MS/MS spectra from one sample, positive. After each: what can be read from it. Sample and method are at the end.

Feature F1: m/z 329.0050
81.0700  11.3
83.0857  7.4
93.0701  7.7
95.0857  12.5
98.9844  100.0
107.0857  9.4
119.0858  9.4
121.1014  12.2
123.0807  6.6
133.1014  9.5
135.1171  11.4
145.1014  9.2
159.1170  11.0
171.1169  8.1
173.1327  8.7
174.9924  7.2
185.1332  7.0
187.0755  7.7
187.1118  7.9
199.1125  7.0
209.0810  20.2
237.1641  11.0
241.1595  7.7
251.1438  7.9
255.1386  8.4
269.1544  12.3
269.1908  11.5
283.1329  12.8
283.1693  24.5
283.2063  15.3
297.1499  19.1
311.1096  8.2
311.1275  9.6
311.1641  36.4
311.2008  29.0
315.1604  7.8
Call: Small ions: 123.0807 C8H11O+, 121.1014 C9H13+, 119.0858 C9H11+, 107.0857 C8H11+, 95.0857 C7H11+, 93.0701 C7H9+, 83.0857 C6H11+, 81.0700 C6H9+. No confident formula. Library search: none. tR 1054 s.

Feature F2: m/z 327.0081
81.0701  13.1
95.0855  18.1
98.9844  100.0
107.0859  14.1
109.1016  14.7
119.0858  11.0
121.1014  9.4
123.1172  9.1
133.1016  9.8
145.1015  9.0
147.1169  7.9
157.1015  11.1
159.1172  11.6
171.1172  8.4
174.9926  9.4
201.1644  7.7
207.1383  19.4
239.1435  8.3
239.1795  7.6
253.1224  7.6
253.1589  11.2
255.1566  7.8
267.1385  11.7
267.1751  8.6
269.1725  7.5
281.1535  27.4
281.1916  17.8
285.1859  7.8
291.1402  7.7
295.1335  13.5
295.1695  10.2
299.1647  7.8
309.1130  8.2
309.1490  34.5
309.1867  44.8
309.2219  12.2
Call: Best ion formula, uncertain: C9H19Cl3O4P+. tR 1055 s.

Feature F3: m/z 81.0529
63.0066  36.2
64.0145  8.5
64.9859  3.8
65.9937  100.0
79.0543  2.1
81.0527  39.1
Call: Best ion formula, uncertain: C5H6N+. The selected precursor is its M+1 isotope peak. tR 1055 s.

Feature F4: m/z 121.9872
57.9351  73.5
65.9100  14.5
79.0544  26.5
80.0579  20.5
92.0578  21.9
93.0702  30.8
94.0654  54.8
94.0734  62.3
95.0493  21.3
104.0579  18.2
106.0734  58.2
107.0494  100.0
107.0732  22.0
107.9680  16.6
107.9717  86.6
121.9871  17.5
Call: Reads as inorganic or metal-containing ion. This scan alone may not settle the call. (p = 0.78). tR 1055 s.

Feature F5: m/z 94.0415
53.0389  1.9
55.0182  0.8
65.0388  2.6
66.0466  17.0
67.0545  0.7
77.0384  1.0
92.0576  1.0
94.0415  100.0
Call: Mass differences fit CO to 66.0466. Small ions: 77.0384 C6H5+, 65.0388 C5H5+, 53.0389 C4H5+. No confident formula. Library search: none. tR 1056 s.

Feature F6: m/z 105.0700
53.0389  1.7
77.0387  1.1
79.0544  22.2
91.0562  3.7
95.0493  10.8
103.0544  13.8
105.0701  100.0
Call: Ion formula C8H9+; adduct and structure open. tR 1060 s.

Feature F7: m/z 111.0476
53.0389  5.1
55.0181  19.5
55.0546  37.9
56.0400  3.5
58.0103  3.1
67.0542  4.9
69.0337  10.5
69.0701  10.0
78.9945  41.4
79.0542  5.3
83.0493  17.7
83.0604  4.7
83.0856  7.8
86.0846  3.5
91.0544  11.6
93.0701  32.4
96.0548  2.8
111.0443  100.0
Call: No confident formula. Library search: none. tR 1062 s.

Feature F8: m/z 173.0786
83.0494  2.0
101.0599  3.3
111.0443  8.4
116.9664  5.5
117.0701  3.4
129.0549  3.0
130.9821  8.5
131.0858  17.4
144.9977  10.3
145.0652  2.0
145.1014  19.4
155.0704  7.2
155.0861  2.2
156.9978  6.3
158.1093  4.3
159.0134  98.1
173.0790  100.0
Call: Best ion formula, uncertain: C6H14NaO4+. This ion alone may not settle the call. tR 1064 s.

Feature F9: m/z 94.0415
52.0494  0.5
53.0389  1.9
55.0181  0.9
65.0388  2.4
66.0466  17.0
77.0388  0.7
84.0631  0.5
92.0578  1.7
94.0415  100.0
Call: Mass differences fit CO to 66.0466. Small ions: 65.0388 C5H5+, 55.0181 C3H3O+, 53.0389 C4H5+. No confident formula. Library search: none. tR 1067 s.

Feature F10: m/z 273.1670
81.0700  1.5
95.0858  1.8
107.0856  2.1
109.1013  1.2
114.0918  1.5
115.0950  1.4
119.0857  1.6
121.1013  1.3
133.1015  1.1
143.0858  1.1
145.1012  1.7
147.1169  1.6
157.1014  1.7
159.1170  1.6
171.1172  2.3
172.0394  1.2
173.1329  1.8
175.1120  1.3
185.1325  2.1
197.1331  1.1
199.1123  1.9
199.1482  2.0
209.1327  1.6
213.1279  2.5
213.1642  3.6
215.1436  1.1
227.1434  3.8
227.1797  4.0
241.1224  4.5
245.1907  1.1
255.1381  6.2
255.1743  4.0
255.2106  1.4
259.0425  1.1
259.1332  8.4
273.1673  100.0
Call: Small ions: 173.1329 C13H17+, 171.1172 C13H15+, 159.1170 C12H15+, 157.1014 C12H13+, 147.1169 C11H15+, 145.1012 C11H13+, 143.0858 C11H11+, 133.1015 C10H13+, 121.1013 C9H13+, 119.0857 C9H11+, 109.1013 C8H13+, 107.0856 C8H11+, 95.0858 C7H11+, 81.0700 C6H9+. No confident formula. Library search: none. tR 1068 s.

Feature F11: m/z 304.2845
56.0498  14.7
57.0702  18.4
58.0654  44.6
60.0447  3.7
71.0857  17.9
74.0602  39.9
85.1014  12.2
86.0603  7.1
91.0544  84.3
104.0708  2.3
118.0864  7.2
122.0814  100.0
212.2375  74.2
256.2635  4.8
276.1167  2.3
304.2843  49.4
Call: [M+H]+ of C17H37NO3; a weak lead is N,N-bis(2-hydroxyethyl)tridecan-1-amine oxide, CCCCCCCCCCCCC[N+]([O-])(CCO)CCO or something close to it. (p = 0.53). tR 1068 s.
Candidates for C17H37NO3 [M+H]+, with the chance of each: N,N-bis(2-hydroxyethyl)tridecan-1-amine oxide, CCCCCCCCCCCCC[N+]([O-])(CCO)CCO, p=53% | something else, p=47%
Fragment ions: 56.0498 C3H6N+ | 57.0702 C4H9+ | 58.0654 C3H8N+ | 71.0857 C5H11+ | 74.0602 C3H8NO+ | 85.1014 C6H13+ | 86.0603 C4H8NO+ | 91.0544 C7H7+ | 118.0864 C5H12NO2+ | 122.0814 C4H12NO3+ | 212.2375 C14H30N+ (loss of C3H8O3) | 256.2635 C16H34NO+ (loss of CH4O2) | 304.2843 precursor

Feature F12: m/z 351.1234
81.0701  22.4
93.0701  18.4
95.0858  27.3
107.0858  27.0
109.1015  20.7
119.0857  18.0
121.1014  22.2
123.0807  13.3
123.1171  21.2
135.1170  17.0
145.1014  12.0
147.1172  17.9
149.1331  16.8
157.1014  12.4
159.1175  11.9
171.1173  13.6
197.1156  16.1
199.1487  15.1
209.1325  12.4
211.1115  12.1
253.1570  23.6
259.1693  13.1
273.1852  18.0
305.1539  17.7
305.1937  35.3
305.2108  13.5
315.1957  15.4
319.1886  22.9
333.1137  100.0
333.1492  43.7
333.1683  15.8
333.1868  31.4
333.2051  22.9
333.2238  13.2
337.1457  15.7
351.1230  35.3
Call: Best ion formula, uncertain: C21H19O5+. This scan alone may not settle the call. tR 1068 s.

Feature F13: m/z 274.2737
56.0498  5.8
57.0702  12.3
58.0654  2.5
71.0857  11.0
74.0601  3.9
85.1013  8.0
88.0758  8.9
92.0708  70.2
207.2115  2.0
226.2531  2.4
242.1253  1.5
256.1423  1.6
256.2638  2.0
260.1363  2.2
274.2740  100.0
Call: Likely formula C16H35NO2 ([M+H]+, ion C16H36NO2+). (p = 0.75). tR 1070 s.
Fragment ions: 56.0498 C3H6N+ | 57.0702 C4H9+ | 71.0857 C5H11+ | 74.0601 C3H8NO+ | 85.1013 C6H13+ | 88.0758 C4H10NO+ | 92.0708 C3H10NO2+ | 274.2740 precursor

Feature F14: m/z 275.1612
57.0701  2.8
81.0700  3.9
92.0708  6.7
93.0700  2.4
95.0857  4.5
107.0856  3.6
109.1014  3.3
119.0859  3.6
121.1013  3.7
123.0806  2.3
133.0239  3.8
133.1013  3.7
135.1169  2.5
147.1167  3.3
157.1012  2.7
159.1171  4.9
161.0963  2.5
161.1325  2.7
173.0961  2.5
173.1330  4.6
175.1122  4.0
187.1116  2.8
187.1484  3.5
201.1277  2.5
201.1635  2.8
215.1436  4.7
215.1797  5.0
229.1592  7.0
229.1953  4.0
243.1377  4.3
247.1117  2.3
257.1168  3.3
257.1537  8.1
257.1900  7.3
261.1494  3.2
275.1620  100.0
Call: Best ion formula, uncertain: C15H24NaO3+. This ion alone may not settle the call. (p = 0.79). tR 1072 s.
Fragment ions: 57.0701 C4H9+ | 81.0700 C6H9+ | 93.0700 C7H9+ | 95.0857 C7H11+ | 107.0856 C8H11+ | 109.1014 C8H13+ | 119.0859 C9H11+ | 121.1013 C9H13+ | 123.0806 C8H11O+ | 133.1013 C10H13+ | 135.1169 C10H15+ | 147.1167 C11H15+ | 157.1012 C12H13+ | 159.1171 C12H15+ | 161.0963 C11H13O+ | 161.1325 C12H17+ | 173.0961 C12H13O+ | 173.1330 C13H17+ | 175.1122 C12H15O+ | 187.1116 C13H15O+ (loss of C2H9NaO2) | 187.1484 C14H19+ (loss of CH5NaO3) | 201.1277 C14H17O+ (loss of CH7NaO2) | 201.1635 C15H21+ (loss of H3NaO3) | 215.1436 C15H19O+ (loss of H5NaO2) | 275.1620 precursor

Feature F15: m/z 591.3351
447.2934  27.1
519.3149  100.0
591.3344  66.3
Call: Best ion formula, uncertain: C27H52NaO12+. (p = 0.53). tR 1073 s.
Fragment ions: 447.2934 C21H44NaO8+ | 519.3149 C24H48NaO10+ (loss of C3H4O2) | 591.3344 precursor

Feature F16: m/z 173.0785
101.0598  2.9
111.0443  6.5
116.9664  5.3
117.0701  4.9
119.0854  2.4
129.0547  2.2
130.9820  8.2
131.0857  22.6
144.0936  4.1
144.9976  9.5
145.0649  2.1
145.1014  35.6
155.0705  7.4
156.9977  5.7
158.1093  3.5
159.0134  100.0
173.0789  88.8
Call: Best ion formula, uncertain: C6H14NaO4+. This ion alone may not settle the call. tR 1074 s.

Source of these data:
Mass spectrometer: Q Exactive HF
Preparation in this study: 1 L river water, solid-phase extraction on HLB disks, eluted with organic solvents, dried and resuspended in acetonitrile/water 10:90. LC-HRMS on Q Exactive HF, positive mode.
Setting: river, Luxembourg monitoring
Method: LC-HRMS Q Exactive HF, positive mode
Extract: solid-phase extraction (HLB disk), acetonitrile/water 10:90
Material: river surface water
Study: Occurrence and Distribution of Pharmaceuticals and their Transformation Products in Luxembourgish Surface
